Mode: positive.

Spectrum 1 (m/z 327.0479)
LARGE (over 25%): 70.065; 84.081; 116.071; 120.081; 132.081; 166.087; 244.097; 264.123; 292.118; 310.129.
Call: By mass alone: 120.081 C8H10N+, 116.071 C5H10NO2+, 84.081 C5H10N+, 70.065 C4H8N+. Possible markers: 120.081 (phenylalanine immonium), 84.081 (lysine or pipecolate immonium), 70.065 (proline immonium). No formula scored well. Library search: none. Eluted at 42 s.

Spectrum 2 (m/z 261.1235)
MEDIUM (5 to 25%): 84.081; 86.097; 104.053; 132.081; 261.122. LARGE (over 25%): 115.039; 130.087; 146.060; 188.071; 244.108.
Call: [M+H]+ of C14H16N2O3; a weak lead is 3-(1H-indol-3-yl)-2-(2-oxopropylamino)propanoic acid, CC(=O)CNC(Cc1c[nH]c2ccccc12)C(=O)O or something close to it. (p = 0.51). Eluted at 93 s.
Possible structures for C14H16N2O3 [M+H]+ (probability): 3-(1H-indol-3-yl)-2-(2-oxopropylamino)propanoic acid, CC(=O)CNC(Cc1c[nH]c2ccccc12)C(=O)O (41%) | 3-(1H-indol-3-yl)-2-(propanoylamino)propanoic acid, CCC(=O)NC(Cc1c[nH]c2ccccc12)C(=O)O (in silico) (9%) | CC(C=O)NC(Cc1c[nH]c2ccccc12)C(=O)O (3%) | something else (47%)
Peak assignments: 261.122 precursor | 188.071 C11H10NO2+ (C3H7NO lost) | 146.060 C9H8NO+ | 132.081 C9H10N+ | 130.087 C6H12NO2+ | 115.039 C5H7O3+ | 86.097 C5H12N+ | 84.081 C5H10N+

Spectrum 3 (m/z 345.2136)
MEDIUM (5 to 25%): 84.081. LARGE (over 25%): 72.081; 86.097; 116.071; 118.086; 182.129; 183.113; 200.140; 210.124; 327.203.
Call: [M+H]+ of C15H28N4O5; a weak lead is Gln-Val-Val, CC(C)C(NC(=O)C(NC(=O)C(N)CCC(N)=O)C(C)C)C(=O)O or something close to it. (p = 0.51). Eluted at 48 s.
Possible structures for C15H28N4O5 [M+H]+ (probability): Gln-Val-Val, CC(C)C(NC(=O)C(NC(=O)C(N)CCC(N)=O)C(C)C)C(=O)O (39%) | something else (61%)
Peak assignments: 327.203 C15H27N4O4+ (H2O lost) | 210.124 C10H16N3O2+ | 200.140 C9H18N3O2+ | 183.113 C9H15N2O2+ | 182.129 C9H16N3O+ | 118.086 C5H12NO2+ | 116.071 C5H10NO2+ | 86.097 C5H12N+ | 84.081 C5H10N+ | 72.081 C4H10N+

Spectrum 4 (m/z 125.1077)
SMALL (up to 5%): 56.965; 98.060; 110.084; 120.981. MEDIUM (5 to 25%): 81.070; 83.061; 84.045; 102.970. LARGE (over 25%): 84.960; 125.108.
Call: Best ion formula, uncertain: C7H13N2+. Much of the strong signal is not assigned to this ion. Eluted at 28 s.

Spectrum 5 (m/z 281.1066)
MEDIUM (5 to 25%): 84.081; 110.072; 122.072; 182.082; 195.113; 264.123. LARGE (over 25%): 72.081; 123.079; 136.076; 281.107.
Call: By mass alone: 136.076 C8H10NO+, 122.072 C6H8N3+, 110.072 C5H8N3+, 84.081 C5H10N+, 72.081 C4H10N+. Possible markers: 136.076 (tyrosine immonium). Formula candidates: C12H17N4O2S+ (78% of fragment height). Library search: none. Eluted at 38 s.

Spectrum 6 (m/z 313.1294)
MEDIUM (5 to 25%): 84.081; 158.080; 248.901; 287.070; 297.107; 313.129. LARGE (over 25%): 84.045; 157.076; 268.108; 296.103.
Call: C16H17N4O3+; most likely C16H16N4O3 as [M+H]+. No structure assigned. (p = 0.70). Eluted at 99 s.
Peak assignments: 313.129 precursor | 296.103 C16H14N3O3+ (NH3 lost) | 268.108 C15H14N3O2+ (CH3NO lost) | 157.076 C10H9N2+ | 84.081 C5H10N+ | 84.045 C4H6NO+

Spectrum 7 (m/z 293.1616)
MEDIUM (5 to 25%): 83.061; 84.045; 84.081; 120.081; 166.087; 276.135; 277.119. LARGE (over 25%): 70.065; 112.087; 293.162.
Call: Best ion formula, uncertain: C14H21N4O3+. (p = 0.58). Eluted at 60 s.
Peak assignments: 293.162 precursor | 276.135 C14H18N3O3+ (NH3 lost) | 166.087 C9H12NO2+ | 120.081 C8H10N+ | 112.087 C5H10N3+ | 84.081 C5H10N+ | 84.045 C4H6NO+ | 83.061 C4H7N2+ | 70.065 C4H8N+

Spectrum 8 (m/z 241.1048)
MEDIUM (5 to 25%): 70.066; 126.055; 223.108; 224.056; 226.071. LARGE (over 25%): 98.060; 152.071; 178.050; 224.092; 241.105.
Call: By mass alone: 98.060 C5H8NO+, 70.066 C4H8N+. Possible markers: 70.066 (proline immonium). No formula scored well. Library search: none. Eluted at 65 s.

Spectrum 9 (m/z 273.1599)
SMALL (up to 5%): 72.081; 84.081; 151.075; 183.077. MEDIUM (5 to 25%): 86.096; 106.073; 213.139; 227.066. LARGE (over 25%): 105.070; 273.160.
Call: Best ion formula, uncertain: C16H21N2O2+. (p = 0.83). Eluted at 101 s.
Peak assignments: 273.160 precursor | 213.139 C14H17N2+ (C2H4O2 lost) | 105.070 C8H9+ | 86.096 C5H12N+ | 84.081 C5H10N+

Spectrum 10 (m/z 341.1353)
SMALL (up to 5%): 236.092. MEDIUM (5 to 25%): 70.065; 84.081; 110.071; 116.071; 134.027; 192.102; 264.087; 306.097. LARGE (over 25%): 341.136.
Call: By mass alone: 116.071 C5H10NO2+, 110.071 C5H8N3+, 84.081 C5H10N+, 70.065 C4H8N+. Possible markers: 110.071 (histidine immonium), 84.081 (lysine or pipecolate immonium), 70.065 (proline immonium). No formula scored well. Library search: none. Eluted at 59 s.

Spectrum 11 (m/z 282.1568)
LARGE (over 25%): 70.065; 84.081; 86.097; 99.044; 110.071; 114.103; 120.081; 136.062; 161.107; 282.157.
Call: Best ion formula, uncertain: C12H20N5O3+. (p = 0.68). Eluted at 30 s.
Peak assignments: 282.157 precursor | 161.107 C10H13N2+ | 136.062 C5H6N5+ | 120.081 C8H10N+ | 114.103 C5H12N3+ | 110.071 C5H8N3+ | 99.044 C5H7O2+ | 86.097 C5H12N+ | 84.081 C5H10N+ | 70.065 C4H8N+

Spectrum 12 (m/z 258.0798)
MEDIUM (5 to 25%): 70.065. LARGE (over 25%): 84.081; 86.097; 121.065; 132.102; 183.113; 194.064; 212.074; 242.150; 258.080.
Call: Best ion formula, uncertain: C11H16NO4S+. (p = 0.67). Eluted at 49 s.
Peak assignments: 258.080 precursor | 212.074 C10H14NO2S+ (CH2O2 lost) | 194.064 C10H12NOS+ (CH2O2 + H2O lost) | 121.065 C8H9O+ | 86.097 C5H12N+ | 84.081 C5H10N+ | 70.065 C4H8N+

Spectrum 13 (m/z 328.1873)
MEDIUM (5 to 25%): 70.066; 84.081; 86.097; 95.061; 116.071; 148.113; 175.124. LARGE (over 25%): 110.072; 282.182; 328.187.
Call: C15H26N3O5+; most likely C15H25N3O5 as [M+H]+. No structure assigned. Class: Carboxylic acids and derivatives. (p = 0.86). Eluted at 95 s.
Possible structures for C15H25N3O5 [M+H]+ (probability): O=C(CCCCCCC(O)CO)NC(Cc1cnc[nH]1)C(=O)O (in silico) (11%) | something else (89%)
Peak assignments: 328.187 precursor | 282.182 C14H24N3O3+ (CH2O2 lost) | 175.124 C11H15N2+ | 148.113 C10H14N+ | 116.071 C5H10NO2+ | 110.072 C5H8N3+ | 95.061 C5H7N2+ | 86.097 C5H12N+ | 84.081 C5H10N+ | 70.066 C4H8N+

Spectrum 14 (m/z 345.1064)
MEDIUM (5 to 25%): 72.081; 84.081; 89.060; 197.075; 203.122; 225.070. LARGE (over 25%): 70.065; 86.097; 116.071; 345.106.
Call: Best ion formula, uncertain: C15H18N2NaO6+. Another ion of the same compound would help confirm this. (p = 0.85). Eluted at 96 s.
Peak assignments: 345.106 precursor | 116.071 C5H10NO2+ | 89.060 C4H9O2+ | 86.097 C5H12N+ | 84.081 C5H10N+ | 72.081 C4H10N+ | 70.065 C4H8N+

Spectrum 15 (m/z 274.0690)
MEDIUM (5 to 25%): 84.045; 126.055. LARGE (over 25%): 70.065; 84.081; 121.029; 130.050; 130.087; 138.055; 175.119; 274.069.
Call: Best ion formula, uncertain: C9H17KNO6+. Another ion of the same compound would help confirm this. (p = 0.71). Eluted at 16 s.
Peak assignments: 274.069 precursor | 138.055 C7H8NO2+ | 130.087 C6H12NO2+ | 130.050 C5H8NO3+ | 126.055 C6H8NO2+ | 121.029 C7H5O2+ | 84.081 C5H10N+ | 84.045 C4H6NO+ | 70.065 C4H8N+

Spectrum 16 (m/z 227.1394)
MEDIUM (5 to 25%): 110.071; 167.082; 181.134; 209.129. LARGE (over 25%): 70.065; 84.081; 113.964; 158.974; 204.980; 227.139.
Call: Best ion formula, uncertain: C11H19N2O3+. Eluted at 29 s.

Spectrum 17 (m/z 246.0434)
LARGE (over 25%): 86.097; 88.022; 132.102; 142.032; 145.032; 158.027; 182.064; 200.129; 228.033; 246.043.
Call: C9H12NO5S+; most likely C9H11NO5S as [M+H]+. No structure assigned. (p = 0.81). Eluted at 88 s.
Peak assignments: 246.043 precursor | 228.033 C9H10NO4S+ (H2O lost) | 158.027 C6H8NO2S+ (C3H4O3 lost) | 145.032 C6H9O2S+ | 142.032 C6H8NOS+ | 88.022 C3H6NS+

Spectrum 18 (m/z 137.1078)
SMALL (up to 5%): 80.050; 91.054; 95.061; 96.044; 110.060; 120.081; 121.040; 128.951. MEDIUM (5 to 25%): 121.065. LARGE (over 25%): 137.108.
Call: Ion formula C8H13N2+; adduct and structure open. Eluted at 27 s.

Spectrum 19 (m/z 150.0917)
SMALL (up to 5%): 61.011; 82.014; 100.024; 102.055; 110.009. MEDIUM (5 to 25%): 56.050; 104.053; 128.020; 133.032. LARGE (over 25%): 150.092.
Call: Best ion formula, uncertain: C9H12NO+. Another ion of the same compound would help confirm this. Eluted at 28 s.

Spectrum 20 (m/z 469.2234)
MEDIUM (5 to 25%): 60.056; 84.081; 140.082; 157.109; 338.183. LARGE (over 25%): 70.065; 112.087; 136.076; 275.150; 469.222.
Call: Best ion formula, uncertain: C20H33N6O5S+. Class: Polypeptides. (p = 0.61). Eluted at 41 s.
Possible structures for C20H32N6O5S [M+H]+ (probability): Tyr-Arg-Met, CSCCC(NC(=O)C(CCCN=C(N)N)NC(=O)C(N)Cc1ccc(O)cc1)C(=O)O (13%) | Arg-Tyr-Met, CSCCC(NC(=O)C(Cc1ccc(O)cc1)NC(=O)C(N)CCCN=C(N)N)C(=O)O (10%) | Arg-Met-Tyr, CSCCC(NC(=O)C(N)CCCN=C(N)N)C(=O)NC(Cc1ccc(O)cc1)C(=O)O (9%) | CSCCC(NC(=O)C(Cc1cccc(O)c1)NC(=O)C(N)CCCN=C(N)N)C(=O)O (in silico) (3%) | something else (65%)
Peak assignments: 469.222 precursor | 338.183 C15H24N5O4+ | 275.150 C14H19N4O2+ | 157.109 C6H13N4O+ | 140.082 C6H10N3O+ | 136.076 C8H10NO+ | 112.087 C5H10N3+ | 84.081 C5H10N+ | 70.065 C4H8N+

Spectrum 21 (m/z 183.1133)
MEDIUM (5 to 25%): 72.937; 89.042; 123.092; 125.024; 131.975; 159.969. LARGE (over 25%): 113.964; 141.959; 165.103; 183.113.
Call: Best ion formula, uncertain: C9H15N2O2+. The call may need more than this one scan. Much of the strong signal is not assigned to this ion. Eluted at 41 s.

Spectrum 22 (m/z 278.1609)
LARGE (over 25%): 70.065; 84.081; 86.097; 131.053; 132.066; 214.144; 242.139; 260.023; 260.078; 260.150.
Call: C12H24NO6+; most likely C12H23NO6 as [M+H]+. No structure assigned. (p = 0.84). Eluted at 29 s.
Peak assignments: 260.150 C12H22NO5+ (H2O lost) | 242.139 C12H20NO4+ (2 H2O lost) | 214.144 C11H20NO3+ (CH2O2 + H2O lost) | 132.066 C5H10NO3+ | 86.097 C5H12N+ | 84.081 C5H10N+ | 70.065 C4H8N+

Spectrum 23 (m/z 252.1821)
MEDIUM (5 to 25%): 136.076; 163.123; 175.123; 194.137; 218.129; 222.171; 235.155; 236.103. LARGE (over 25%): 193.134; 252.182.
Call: Best ion formula, uncertain: C12H22N5O+. (p = 0.68). Eluted at 74 s.
Possible structures for C12H21N5O [M+H]+ (probability): Arglecin, CC(C)Cc1ncc(CCCNC(=N)N)[nH]c1=O (26%) | CC(C)C1C(=O)C(CCCNC(=N)N)=NC=C1N (13%) | something else (61%)
Peak assignments: 252.182 precursor | 235.155 C12H19N4O+ (NH3 lost) | 222.171 C11H20N5+ (CH2O lost) | 193.134 C11H17N2O+ (CH5N3 lost) | 175.123 C11H15N2+ (CH7N3O lost) | 163.123 C10H15N2+ (C2H7N3O lost) | 136.076 C8H10NO+

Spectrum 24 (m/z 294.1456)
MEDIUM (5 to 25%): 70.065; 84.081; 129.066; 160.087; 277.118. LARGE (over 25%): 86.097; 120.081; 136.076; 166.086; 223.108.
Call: [M+H]+ of C14H19N3O4; a weak lead is Ala-Gly-Phe, CC(N)C(=O)NCC(=O)NC(Cc1ccccc1)C(=O)O or something close to it. (p = 0.51). Eluted at 92 s.
Possible structures for C14H19N3O4 [M+H]+ (probability): Ala-Gly-Phe, CC(N)C(=O)NCC(=O)NC(Cc1ccccc1)C(=O)O (36%) | something else (64%)
Peak assignments: 277.118 C14H17N2O4+ (NH3 lost) | 223.108 C11H15N2O3+ (C3H5NO lost) | 166.086 C9H12NO2+ | 160.087 C9H10N3+ | 136.076 C8H10NO+ | 129.066 C5H9N2O2+ | 120.081 C8H10N+ | 86.097 C5H12N+ | 84.081 C5H10N+ | 70.065 C4H8N+

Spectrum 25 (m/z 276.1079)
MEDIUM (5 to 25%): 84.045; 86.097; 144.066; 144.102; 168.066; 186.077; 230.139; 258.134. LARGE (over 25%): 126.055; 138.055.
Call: Likely N-Acetylmuramic Acid, CC(=O)NC1C(O)OC(CO)C(O)C1OC(C)C(=O)O (C11H19NO8, [M+H-H2O]+). Class: Organooxygen compounds. (p = 0.74). Eluted at 22 s.
Possible structures (probability): N-Acetylmuramic Acid, CC(=O)NC1C(O)OC(CO)C(O)C1OC(C)C(=O)O as [M+H-H2O]+ (74%) | CC(O)=NC1C2OCC(O2)C(O)C1OC(C)C(=O)O as [M+H]+ (13%) | something else (13%)
Peak assignments: 186.077 C8H12NO4+ (C3H6O3 lost) | 168.066 C8H10NO3+ | 144.102 C7H14NO2+ | 144.066 C6H10NO3+ | 138.055 C7H8NO2+ | 126.055 C6H8NO2+ | 86.097 C5H12N+ | 84.045 C4H6NO+

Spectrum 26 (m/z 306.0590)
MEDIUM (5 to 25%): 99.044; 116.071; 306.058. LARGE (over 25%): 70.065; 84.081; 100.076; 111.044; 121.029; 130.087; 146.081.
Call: C12H13NNaO7+; most likely C12H13NO7 as [M+Na]+. No structure assigned. Another ion of the same compound would help confirm this. (p = 0.88). Eluted at 75 s.
Peak assignments: 306.058 precursor | 121.029 C7H5O2+ | 116.071 C5H10NO2+ | 111.044 C6H7O2+ | 100.076 C5H10NO+ | 99.044 C5H7O2+ | 84.081 C5H10N+ | 70.065 C4H8N+

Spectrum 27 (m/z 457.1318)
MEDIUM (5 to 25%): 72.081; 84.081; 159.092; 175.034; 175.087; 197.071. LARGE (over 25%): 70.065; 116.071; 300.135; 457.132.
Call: By mass alone: 159.092 C10H11N2+, 116.071 C5H10NO2+, 84.081 C5H10N+, 72.081 C4H10N+, 70.065 C4H8N+. Possible markers: 159.092 (tryptophan immonium), 84.081 (lysine or pipecolate immonium), 70.065 (proline immonium). Formula candidates: C16H21N6O10+ (87% of fragment height). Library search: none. Eluted at 91 s.

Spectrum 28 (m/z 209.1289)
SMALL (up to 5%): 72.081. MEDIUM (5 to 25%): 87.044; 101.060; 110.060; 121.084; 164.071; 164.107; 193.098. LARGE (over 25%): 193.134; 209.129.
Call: Ion formula C11H17N2O2+; adduct and structure open. (p = 0.92). Eluted at 32 s.
Peak assignments: 209.129 precursor | 193.098 C10H13N2O2+ (CH4 lost) | 164.107 C10H14NO+ (CH3NO lost) | 164.071 C9H10NO2+ (C2H7N lost) | 110.060 C6H8NO+ (C5H9NO lost) | 101.060 C5H9O2+ | 87.044 C4H7O2+ | 72.081 C4H10N+

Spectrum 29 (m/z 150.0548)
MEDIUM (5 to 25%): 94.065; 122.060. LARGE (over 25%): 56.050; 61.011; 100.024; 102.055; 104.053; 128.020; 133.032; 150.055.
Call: Best ion formula, uncertain: C8H8NO2+. Possibly formed in the source. Eluted at 27 s.

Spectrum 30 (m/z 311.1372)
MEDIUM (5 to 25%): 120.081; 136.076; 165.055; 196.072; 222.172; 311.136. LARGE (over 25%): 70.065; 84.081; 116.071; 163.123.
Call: By mass alone: 163.123 C10H15N2+, 136.076 C8H10NO+, 120.081 C8H10N+, 116.071 C5H10NO2+, 84.081 C5H10N+, 70.065 C4H8N+. Possible markers: 136.076 (tyrosine immonium), 120.081 (phenylalanine immonium), 84.081 (lysine or pipecolate immonium). No formula scored well. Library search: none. Eluted at 38 s.

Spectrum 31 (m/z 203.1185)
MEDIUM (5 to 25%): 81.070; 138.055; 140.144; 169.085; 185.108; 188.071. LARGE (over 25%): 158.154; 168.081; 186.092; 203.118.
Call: Precursor loses NH3 to 186.092, H2O to 185.108, H2O + NH3 to 168.081. By mass alone: 140.144 C9H18N+, 81.070 C6H9+. No formula scored well. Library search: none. Eluted at 82 s.

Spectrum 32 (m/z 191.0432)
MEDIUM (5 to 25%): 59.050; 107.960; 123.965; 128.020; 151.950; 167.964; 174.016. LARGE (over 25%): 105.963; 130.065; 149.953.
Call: Precursor loses NH3 to 174.016. By mass alone: 59.050 C3H7O+. No formula scored well. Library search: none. Eluted at 82 s.

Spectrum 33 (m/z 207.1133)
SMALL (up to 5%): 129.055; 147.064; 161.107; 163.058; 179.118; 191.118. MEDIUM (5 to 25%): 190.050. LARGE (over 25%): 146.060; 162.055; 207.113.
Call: Best ion formula, uncertain: C11H15N2O2+. (p = 0.68). Eluted at 47 s.
Peak assignments: 207.113 precursor | 179.118 C10H15N2O+ (CO lost) | 162.055 C9H8NO2+ (C2H7N lost) | 161.107 C10H13N2+ (CH2O2 lost) | 146.060 C9H8NO+ (C2H7NO lost)

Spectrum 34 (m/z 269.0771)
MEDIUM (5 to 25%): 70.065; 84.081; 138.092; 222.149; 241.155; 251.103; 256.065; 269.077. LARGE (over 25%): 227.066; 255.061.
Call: C11H13N2O6+; most likely C11H12N2O6 as [M+H]+. No structure assigned. Class: Carboxylic acids and derivatives. This scan alone may not settle the call. (p = 0.85). Eluted at 74 s.
Peak assignments: 269.077 precursor | 255.061 C10H11N2O6+ (CH2 lost) | 227.066 C9H11N2O5+ (C2H2O lost) | 138.092 C8H12NO+ | 84.081 C5H10N+ | 70.065 C4H8N+

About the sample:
Organism: Homo sapiens
Mass spectrometer: Q Exactive
Study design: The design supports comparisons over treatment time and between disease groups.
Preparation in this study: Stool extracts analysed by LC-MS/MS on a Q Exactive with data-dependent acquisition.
Sample: clinical group: ulcerative colitis; time: week 2; material: feces
Data set: Untargeted Metabolomics Samples UCSD
Repository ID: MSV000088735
